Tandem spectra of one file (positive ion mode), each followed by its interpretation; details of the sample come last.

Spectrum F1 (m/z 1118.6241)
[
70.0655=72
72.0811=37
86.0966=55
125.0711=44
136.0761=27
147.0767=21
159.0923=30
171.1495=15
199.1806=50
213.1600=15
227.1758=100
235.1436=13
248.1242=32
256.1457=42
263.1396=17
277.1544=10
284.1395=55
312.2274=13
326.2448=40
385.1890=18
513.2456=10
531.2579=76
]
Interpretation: Ion formula probably C56H84N11O13+. Class: Polypeptides. It comes off at 228 s.
Peak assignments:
- m/z 70.0655 C4H8N+
- m/z 72.0811 C4H10N+
- m/z 86.0966 C5H12N+
- m/z 125.0711 C6H9N2O+
- m/z 136.0761 C8H10NO+
- m/z 147.0767 C5H11N2O3+
- m/z 159.0923 C10H11N2+
- m/z 171.1495 C9H19N2O+
- m/z 199.1806 C11H23N2O+
- m/z 213.1600 C11H21N2O2+
- m/z 227.1758 C12H23N2O2+
- m/z 235.1436 C13H19N2O2+
- m/z 248.1242 C9H18N3O5+
- m/z 256.1457 C15H18N3O+
- m/z 263.1396 C14H19N2O3+
- m/z 277.1544 C15H21N2O3+
- m/z 284.1395 C16H18N3O2+
- m/z 326.2448 C17H32N3O3+

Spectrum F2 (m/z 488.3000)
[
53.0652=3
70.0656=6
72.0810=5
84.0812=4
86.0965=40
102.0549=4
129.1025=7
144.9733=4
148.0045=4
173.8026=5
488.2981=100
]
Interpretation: Small ions: 102.0549 C4H8NO2+, 86.0965 C5H12N+, 84.0812 C5H10N+, 72.0810 C4H10N+, 70.0656 C4H8N+. Formula: undetermined. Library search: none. It comes off at 247 s.

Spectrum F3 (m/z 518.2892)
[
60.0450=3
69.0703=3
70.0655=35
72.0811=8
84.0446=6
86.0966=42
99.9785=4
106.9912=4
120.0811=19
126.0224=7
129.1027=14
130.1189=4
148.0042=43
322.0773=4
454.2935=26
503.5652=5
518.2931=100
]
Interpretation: Ion formula probably C27H45NNaO5S+. It comes off at 241 s.
Chance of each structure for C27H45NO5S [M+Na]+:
- 17% CC(CCC(=O)NCCS(=O)(=O)O)C1CCC2C3CCC4CC(C=O)CCC4(C)C3CCC12C (in silico)
- 83% none of these
Peak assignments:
- m/z 60.0450 C2H6NO+
- m/z 69.0703 C5H9+
- m/z 70.0655 C4H8N+
- m/z 72.0811 C4H10N+
- m/z 84.0446 C4H6NO+
- m/z 86.0966 C5H12N+
- m/z 120.0811 C8H10N+
- m/z 126.0224 C2H8NO3S+
- m/z 148.0042 C2H7NNaO3S+
- m/z 454.2935 C26H41NNaO4+ loss of CH4OS
- m/z 518.2931 precursor

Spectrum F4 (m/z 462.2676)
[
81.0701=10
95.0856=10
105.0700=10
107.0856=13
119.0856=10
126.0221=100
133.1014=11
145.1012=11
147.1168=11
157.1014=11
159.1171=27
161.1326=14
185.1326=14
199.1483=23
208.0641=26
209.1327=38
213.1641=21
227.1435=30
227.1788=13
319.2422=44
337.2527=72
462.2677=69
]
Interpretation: Ion formula probably C26H40NO4S+. It comes off at 250 s.
Peak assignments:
- m/z 81.0701 C6H9+
- m/z 95.0856 C7H11+
- m/z 105.0700 C8H9+
- m/z 107.0856 C8H11+
- m/z 119.0856 C9H11+
- m/z 126.0221 C2H8NO3S+
- m/z 133.1014 C10H13+
- m/z 145.1012 C11H13+
- m/z 147.1168 C11H15+
- m/z 157.1014 C12H13+
- m/z 159.1171 C12H15+
- m/z 161.1326 C12H17+
- m/z 185.1326 C14H17+
- m/z 199.1483 C15H19+
- m/z 208.0641 C7H14NO4S+
- m/z 209.1327 C16H17+
- m/z 213.1641 C16H21+
- m/z 227.1435 C16H19O+
- m/z 227.1788 C17H23+
- m/z 319.2422 C24H31+ loss of C2H9NO4S
- m/z 337.2527 C24H33O+ loss of C2H7NO3S
- m/z 462.2677 precursor

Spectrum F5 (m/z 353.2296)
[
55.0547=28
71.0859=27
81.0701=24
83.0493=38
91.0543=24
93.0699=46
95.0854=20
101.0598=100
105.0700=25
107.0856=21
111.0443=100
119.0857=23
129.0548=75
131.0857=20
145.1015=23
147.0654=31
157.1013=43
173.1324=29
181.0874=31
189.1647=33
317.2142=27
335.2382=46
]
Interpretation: Small ions: 173.1324 C13H17+, 157.1013 C12H13+, 145.1015 C11H13+, 131.0857 C10H11+, 129.0548 C6H9O3+, 119.0857 C9H11+, 111.0443 C6H7O2+, 107.0856 C8H11+, 105.0700 C8H9+, 101.0598 C5H9O2+, 95.0854 C7H11+, 93.0699 C7H9+, 91.0543 C7H7+, 83.0493 C5H7O+, 81.0701 C6H9+, 71.0859 C5H11+, 55.0547 C4H7+. Formula: undetermined. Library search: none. It comes off at 234 s.

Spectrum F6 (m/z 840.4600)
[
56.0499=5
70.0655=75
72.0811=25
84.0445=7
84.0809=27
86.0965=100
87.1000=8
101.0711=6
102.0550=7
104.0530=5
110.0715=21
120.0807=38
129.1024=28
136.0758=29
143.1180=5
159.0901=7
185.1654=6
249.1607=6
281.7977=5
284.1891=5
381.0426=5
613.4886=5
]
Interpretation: Ion formula probably C41H62N9O10+. This ion alone may not settle the call. It comes off at 229 s.
Peak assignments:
- m/z 56.0499 C3H6N+
- m/z 70.0655 C4H8N+
- m/z 72.0811 C4H10N+
- m/z 84.0445 C4H6NO+
- m/z 84.0809 C5H10N+
- m/z 86.0965 C5H12N+
- m/z 101.0711 C4H9N2O+
- m/z 102.0550 C4H8NO2+
- m/z 110.0715 C5H8N3+
- m/z 120.0807 C8H10N+
- m/z 136.0758 C8H10NO+
- m/z 143.1180 C7H15N2O+
- m/z 185.1654 C10H21N2O+
- m/z 249.1607 C14H21N2O2+

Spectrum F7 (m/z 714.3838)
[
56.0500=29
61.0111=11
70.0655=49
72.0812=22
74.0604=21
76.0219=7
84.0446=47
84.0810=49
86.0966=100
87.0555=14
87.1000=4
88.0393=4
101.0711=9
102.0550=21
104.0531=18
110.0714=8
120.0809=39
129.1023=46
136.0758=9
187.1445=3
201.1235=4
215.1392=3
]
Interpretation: Small ions: 136.0758 C8H10NO+, 120.0809 C8H10N+, 110.0714 C5H8N3+, 102.0550 C4H8NO2+, 101.0711 C4H9N2O+, 87.0555 C3H7N2O+, 86.0966 C5H12N+, 84.0810 C5H10N+, 84.0446 C4H6NO+, 74.0604 C3H8NO+, 72.0812 C4H10N+, 70.0655 C4H8N+, 56.0500 C3H6N+. Formula: undetermined. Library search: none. It comes off at 250 s.

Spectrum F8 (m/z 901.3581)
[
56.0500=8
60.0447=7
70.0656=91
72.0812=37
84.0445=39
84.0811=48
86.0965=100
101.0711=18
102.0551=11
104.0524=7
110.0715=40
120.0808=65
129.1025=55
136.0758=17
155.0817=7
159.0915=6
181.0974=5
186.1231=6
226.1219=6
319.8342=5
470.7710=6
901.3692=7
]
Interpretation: Small ions: 159.0915 C10H11N2+, 155.0817 C7H11N2O2+, 136.0758 C8H10NO+, 120.0808 C8H10N+, 110.0715 C5H8N3+, 102.0551 C4H8NO2+, 101.0711 C4H9N2O+, 86.0965 C5H12N+, 84.0811 C5H10N+, 84.0445 C4H6NO+, 72.0812 C4H10N+, 70.0656 C4H8N+, 60.0447 C2H6NO+, 56.0500 C3H6N+. Formula: undetermined. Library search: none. It comes off at 245 s.

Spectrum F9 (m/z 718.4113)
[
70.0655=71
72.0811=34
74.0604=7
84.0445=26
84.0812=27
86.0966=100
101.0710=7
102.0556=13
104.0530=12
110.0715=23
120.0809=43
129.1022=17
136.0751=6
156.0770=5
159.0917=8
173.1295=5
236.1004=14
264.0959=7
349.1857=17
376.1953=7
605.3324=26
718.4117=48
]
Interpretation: Small ions: 159.0917 C10H11N2+, 156.0770 C6H10N3O2+, 120.0809 C8H10N+, 110.0715 C5H8N3+, 102.0556 C4H8NO2+, 101.0710 C4H9N2O+, 86.0966 C5H12N+, 84.0812 C5H10N+, 84.0445 C4H6NO+, 74.0604 C3H8NO+, 72.0811 C4H10N+, 70.0655 C4H8N+. Formula: undetermined. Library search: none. It comes off at 234 s.

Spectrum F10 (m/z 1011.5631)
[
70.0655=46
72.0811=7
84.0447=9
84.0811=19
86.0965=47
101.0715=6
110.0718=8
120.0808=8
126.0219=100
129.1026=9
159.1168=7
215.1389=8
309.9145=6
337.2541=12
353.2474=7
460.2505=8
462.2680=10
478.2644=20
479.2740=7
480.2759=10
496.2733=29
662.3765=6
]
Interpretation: Small ions: 159.1168 C12H15+, 120.0808 C8H10N+, 101.0715 C4H9N2O+, 86.0965 C5H12N+, 84.0811 C5H10N+, 84.0447 C4H6NO+, 72.0811 C4H10N+, 70.0655 C4H8N+. Formula: undetermined. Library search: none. It comes off at 236 s.

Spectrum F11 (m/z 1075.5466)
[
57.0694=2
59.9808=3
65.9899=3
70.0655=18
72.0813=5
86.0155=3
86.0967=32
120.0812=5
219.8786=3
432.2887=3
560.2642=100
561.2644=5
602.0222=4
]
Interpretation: Small ions: 86.0967 C5H12N+, 70.0655 C4H8N+. Formula: undetermined. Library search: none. It comes off at 225 s.

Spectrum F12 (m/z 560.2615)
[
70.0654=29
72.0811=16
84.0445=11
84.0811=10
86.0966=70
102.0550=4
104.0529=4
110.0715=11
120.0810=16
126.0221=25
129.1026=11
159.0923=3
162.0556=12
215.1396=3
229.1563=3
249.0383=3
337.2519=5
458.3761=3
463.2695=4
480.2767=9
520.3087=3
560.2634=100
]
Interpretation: Small ions: 120.0810 C8H10N+, 110.0715 C5H8N3+, 102.0550 C4H8NO2+, 86.0966 C5H12N+, 84.0811 C5H10N+, 84.0445 C4H6NO+, 72.0811 C4H10N+, 70.0654 C4H8N+. Formula: undetermined. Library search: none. It comes off at 223 s.

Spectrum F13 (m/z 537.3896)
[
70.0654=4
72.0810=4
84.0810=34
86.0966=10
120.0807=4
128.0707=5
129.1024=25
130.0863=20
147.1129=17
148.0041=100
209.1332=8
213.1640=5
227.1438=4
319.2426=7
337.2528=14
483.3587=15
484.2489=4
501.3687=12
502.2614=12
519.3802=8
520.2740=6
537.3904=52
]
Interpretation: [M+H]+ of C30H52N2O6; probably Lys-CA, CC(CCC(=O)NC(CCCCN)C(=O)O)C1CCC2C3C(O)CC4CC(O)CCC4(C)C3CC(O)C12C or a near isomer. Class: Steroids and steroid derivatives. It comes off at 238 s.
Chance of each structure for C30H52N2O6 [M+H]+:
- 31% Lys-CA, CC(CCC(=O)NC(CCCCN)C(=O)O)C1CCC2C3C(O)CC4CC(O)CCC4(C)C3CC(O)C12C
- 69% none of these
Peak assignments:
- m/z 70.0654 C4H8N+
- m/z 84.0810 C5H10N+
- m/z 86.0966 C5H12N+
- m/z 128.0707 C6H10NO2+
- m/z 130.0863 C6H12NO2+
- m/z 147.1129 C6H15N2O2+
- m/z 209.1332 C16H17+
- m/z 213.1640 C16H21+
- m/z 227.1438 C16H19O+
- m/z 483.3587 C30H47N2O3+ loss of 3 H2O
- m/z 501.3687 C30H49N2O4+ loss of 2 H2O
- m/z 519.3802 C30H51N2O5+ loss of H2O
- m/z 537.3904 precursor

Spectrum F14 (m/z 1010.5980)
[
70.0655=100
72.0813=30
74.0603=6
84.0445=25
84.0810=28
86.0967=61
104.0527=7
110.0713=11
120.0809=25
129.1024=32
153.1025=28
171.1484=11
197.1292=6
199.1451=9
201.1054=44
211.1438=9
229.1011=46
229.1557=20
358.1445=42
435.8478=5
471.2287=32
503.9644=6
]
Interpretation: Small ions: 153.1025 C8H13N2O+, 120.0809 C8H10N+, 110.0713 C5H8N3+, 86.0967 C5H12N+, 84.0810 C5H10N+, 84.0445 C4H6NO+, 74.0603 C3H8NO+, 72.0813 C4H10N+, 70.0655 C4H8N+. Formula: undetermined. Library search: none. It comes off at 249 s.

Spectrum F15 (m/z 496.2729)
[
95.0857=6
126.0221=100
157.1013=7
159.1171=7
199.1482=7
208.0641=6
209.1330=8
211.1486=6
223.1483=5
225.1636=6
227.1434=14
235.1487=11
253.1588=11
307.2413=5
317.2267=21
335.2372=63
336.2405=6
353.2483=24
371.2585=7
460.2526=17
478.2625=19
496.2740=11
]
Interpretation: Tentatively 7-oxo-taurodeoxycholate, CC(CCC(=O)NCCS(=O)(=O)O)C1CCC2C3C(=O)CC4CC(O)CCC4(C)C3CC(O)C12C or a related isomer (C26H43NO7S, [M+H-H2O]+). Class: Steroids and steroid derivatives. It comes off at 230 s.
Chance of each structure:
- 28% 7-oxo-taurodeoxycholate, CC(CCC(=O)NCCS(=O)(=O)O)C1CCC2C3C(=O)CC4CC(O)CCC4(C)C3CC(O)C12C as [M+H-H2O]+
- 9% CC(CCC(=O)NCCS(=O)(=O)O)C1CCC2C3=CCC4CC(O)CCC4(C)C3CC(=O)C21C as [M+H]+ (in silico)
- 63% none of these
Peak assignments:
- m/z 95.0857 C7H11+
- m/z 126.0221 C2H8NO3S+
- m/z 157.1013 C12H13+
- m/z 159.1171 C12H15+
- m/z 199.1482 C15H19+
- m/z 208.0641 C7H14NO4S+
- m/z 209.1330 C16H17+
- m/z 211.1486 C16H19+
- m/z 223.1483 C17H19+
- m/z 225.1636 C17H21+
- m/z 227.1434 C16H19O+
- m/z 235.1487 C18H19+
- m/z 253.1588 C18H21O+
- m/z 307.2413 C23H31+ loss of C3H11NO6S
- m/z 317.2267 C24H29+ loss of C2H13NO6S
- m/z 335.2372 C24H31O+ loss of C2H11NO5S
- m/z 353.2483 C24H33O2+ loss of C2H9NO4S
- m/z 371.2585 C24H35O3+ loss of C2H7NO3S
- m/z 460.2526 C26H38NO4S+ loss of 2 H2O
- m/z 478.2625 C26H40NO5S+ loss of H2O
- m/z 496.2740 precursor

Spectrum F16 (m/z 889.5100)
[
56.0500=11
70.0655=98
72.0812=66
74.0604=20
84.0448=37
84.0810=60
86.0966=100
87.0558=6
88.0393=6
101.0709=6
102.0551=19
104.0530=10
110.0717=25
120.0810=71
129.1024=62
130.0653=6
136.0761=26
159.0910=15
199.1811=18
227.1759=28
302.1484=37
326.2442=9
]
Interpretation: Small ions: 136.0761 C8H10NO+, 130.0653 C9H8N+, 120.0810 C8H10N+, 102.0551 C4H8NO2+, 101.0709 C4H9N2O+, 88.0393 C3H6NO2+, 87.0558 C3H7N2O+, 86.0966 C5H12N+, 84.0810 C5H10N+, 84.0448 C4H6NO+, 74.0604 C3H8NO+, 72.0812 C4H10N+, 70.0655 C4H8N+, 56.0500 C3H6N+. Formula: undetermined. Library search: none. It comes off at 244 s.

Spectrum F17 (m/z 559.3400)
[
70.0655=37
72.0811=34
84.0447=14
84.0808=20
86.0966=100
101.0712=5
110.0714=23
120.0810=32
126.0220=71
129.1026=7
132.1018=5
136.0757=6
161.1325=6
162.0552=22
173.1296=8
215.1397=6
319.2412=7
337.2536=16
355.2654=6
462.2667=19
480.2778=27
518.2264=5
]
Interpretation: Small ions: 161.1325 C12H17+, 136.0757 C8H10NO+, 120.0810 C8H10N+, 110.0714 C5H8N3+, 101.0712 C4H9N2O+, 86.0966 C5H12N+, 84.0808 C5H10N+, 84.0447 C4H6NO+, 72.0811 C4H10N+, 70.0655 C4H8N+. Formula: undetermined. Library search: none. It comes off at 225 s.

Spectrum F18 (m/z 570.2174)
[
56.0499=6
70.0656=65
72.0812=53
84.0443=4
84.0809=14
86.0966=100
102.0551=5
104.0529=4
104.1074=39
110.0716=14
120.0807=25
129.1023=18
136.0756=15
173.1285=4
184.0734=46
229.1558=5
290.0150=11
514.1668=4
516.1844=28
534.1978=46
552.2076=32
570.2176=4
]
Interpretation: Mass differences fit H2O to 552.2076, 2 H2O to 534.1978, 3 H2O to 516.1844. Small ions: 120.0807 C8H10N+, 110.0716 C5H8N3+, 104.1074 C5H14NO+, 102.0551 C4H8NO2+, 86.0966 C5H12N+, 84.0809 C5H10N+, 72.0812 C4H10N+, 70.0656 C4H8N+, 56.0499 C3H6N+. Candidate ion formulas, none certain: C31H32N5O4S+ (score 0.16, explains 100%). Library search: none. It comes off at 222 s.

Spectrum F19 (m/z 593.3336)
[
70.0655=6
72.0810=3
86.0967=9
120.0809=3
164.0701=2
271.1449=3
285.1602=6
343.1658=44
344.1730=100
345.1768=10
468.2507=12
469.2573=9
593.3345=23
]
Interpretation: C33H45N4O6+; most likely C33H44N4O6 as [M+H]+. No structure assigned. It comes off at 227 s.
Chance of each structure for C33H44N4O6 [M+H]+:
- 16% CCC1=C(C)C(Cc2[nH]c(C=C3N=C(CC4NC(=O)C(C)C4CC)C(C)=C3CCC(=O)O)c(CCC(=O)O)c2C)NC1=O (in silico)
- 84% none of these
Peak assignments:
- m/z 70.0655 C4H8N+
- m/z 86.0967 C5H12N+
- m/z 285.1602 C17H21N2O2+
- m/z 343.1658 C19H23N2O4+
- m/z 344.1730 C19H24N2O4+•
- m/z 468.2507 C26H34N3O5+ loss of C7H11NO
- m/z 593.3345 precursor

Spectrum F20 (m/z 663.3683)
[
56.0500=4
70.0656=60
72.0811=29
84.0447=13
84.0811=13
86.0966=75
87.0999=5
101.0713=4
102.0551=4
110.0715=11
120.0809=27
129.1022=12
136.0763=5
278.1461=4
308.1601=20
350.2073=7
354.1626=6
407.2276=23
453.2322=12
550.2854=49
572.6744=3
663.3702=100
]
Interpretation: C30H52N6NaO9+; most likely C30H52N6O9 as [M+Na]+. No structure assigned. This ion alone may not settle the call. It comes off at 226 s.
Peak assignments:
- m/z 56.0500 C3H6N+
- m/z 70.0656 C4H8N+
- m/z 72.0811 C4H10N+
- m/z 84.0447 C4H6NO+
- m/z 84.0811 C5H10N+
- m/z 86.0966 C5H12N+
- m/z 101.0713 C4H9N2O+
- m/z 102.0551 C4H8NO2+
- m/z 110.0715 C5H8N3+
- m/z 120.0809 C8H10N+
- m/z 136.0763 C8H10NO+
- m/z 278.1461 C9H20N5O5+
- m/z 308.1601 C15H22N3O4+
- m/z 350.2073 C18H28N3O4+
- m/z 663.3702 precursor

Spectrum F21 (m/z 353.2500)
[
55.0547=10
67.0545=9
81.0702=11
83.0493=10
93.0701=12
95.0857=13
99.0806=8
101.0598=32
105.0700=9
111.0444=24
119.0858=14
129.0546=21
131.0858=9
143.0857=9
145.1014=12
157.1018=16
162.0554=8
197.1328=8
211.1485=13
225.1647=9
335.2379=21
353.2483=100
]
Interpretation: Ion formula probably C24H33O2+. It comes off at 235 s.
Peak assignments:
- m/z 55.0547 C4H7+
- m/z 67.0545 C5H7+
- m/z 81.0702 C6H9+
- m/z 83.0493 C5H7O+
- m/z 93.0701 C7H9+
- m/z 95.0857 C7H11+
- m/z 99.0806 C6H11O+
- m/z 101.0598 C5H9O2+
- m/z 105.0700 C8H9+
- m/z 111.0444 C6H7O2+
- m/z 119.0858 C9H11+
- m/z 131.0858 C10H11+
- m/z 143.0857 C11H11+
- m/z 145.1014 C11H13+
- m/z 157.1018 C12H13+ loss of C12H20O2
- m/z 197.1328 C15H17+ loss of C9H16O2
- m/z 211.1485 C16H19+ loss of C8H14O2
- m/z 225.1647 C17H21+ loss of C7H12O2
- m/z 335.2379 C24H31O+ loss of H2O
- m/z 353.2483 precursor

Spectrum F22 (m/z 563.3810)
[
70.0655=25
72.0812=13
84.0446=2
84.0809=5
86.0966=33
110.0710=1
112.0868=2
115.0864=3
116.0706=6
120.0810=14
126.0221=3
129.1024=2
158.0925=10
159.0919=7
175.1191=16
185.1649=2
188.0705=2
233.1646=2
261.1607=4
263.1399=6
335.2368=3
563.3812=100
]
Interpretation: Ion formula probably C30H51N4O6+. It comes off at 225 s.
Peak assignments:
- m/z 70.0655 C4H8N+
- m/z 72.0812 C4H10N+
- m/z 84.0446 C4H6NO+
- m/z 84.0809 C5H10N+
- m/z 86.0966 C5H12N+
- m/z 110.0710 C5H8N3+
- m/z 112.0868 C5H10N3+
- m/z 115.0864 C5H11N2O+
- m/z 116.0706 C5H10NO2+
- m/z 120.0810 C8H10N+
- m/z 158.0925 C6H12N3O2+
- m/z 159.0919 C10H11N2+
- m/z 175.1191 C6H15N4O2+
- m/z 185.1649 C10H21N2O+
- m/z 188.0705 C11H10NO2+
- m/z 233.1646 C14H21N2O+
- m/z 261.1607 C15H21N2O2+
- m/z 263.1399 C14H19N2O3+
- m/z 563.3812 precursor

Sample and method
Sample origin: Mus musculus
MS platform: Q Exactive
Study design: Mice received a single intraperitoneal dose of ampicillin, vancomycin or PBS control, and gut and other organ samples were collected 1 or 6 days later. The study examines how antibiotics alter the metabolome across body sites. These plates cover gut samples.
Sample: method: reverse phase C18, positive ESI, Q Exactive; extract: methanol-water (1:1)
Title: ABX 3D Mouse Plates 1-16
Repository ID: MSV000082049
